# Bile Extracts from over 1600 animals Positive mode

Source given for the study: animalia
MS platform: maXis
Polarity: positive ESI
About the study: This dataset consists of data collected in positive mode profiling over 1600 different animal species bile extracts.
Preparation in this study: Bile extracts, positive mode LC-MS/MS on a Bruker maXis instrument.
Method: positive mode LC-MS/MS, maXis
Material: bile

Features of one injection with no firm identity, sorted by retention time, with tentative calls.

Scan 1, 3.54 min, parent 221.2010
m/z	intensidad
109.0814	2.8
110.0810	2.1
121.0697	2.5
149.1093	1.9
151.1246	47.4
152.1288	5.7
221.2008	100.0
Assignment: Tentative composition C14H25N2+. This spectrum alone may not be enough to confirm it.
Peak assignments: 149.1093 = C9H13N2+ loss of C5H12; 151.1246 = C9H15N2+ loss of C5H10; 221.2008 = precursor

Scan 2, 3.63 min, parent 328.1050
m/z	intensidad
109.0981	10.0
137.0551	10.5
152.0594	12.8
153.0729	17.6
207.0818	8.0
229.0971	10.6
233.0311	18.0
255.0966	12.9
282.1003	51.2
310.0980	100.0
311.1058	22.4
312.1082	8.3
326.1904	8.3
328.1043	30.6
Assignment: Mass differences fit H2O to 310.0980, CH2O2 to 282.1003. Formula candidates: C14H19ClN3O4+ 0.20.

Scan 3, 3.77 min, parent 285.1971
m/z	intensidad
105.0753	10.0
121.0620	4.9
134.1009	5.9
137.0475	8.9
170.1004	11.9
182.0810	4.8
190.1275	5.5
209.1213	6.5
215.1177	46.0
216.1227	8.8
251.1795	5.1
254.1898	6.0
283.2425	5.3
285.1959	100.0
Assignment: Formula candidates: C18H25N2O+ 0.09.
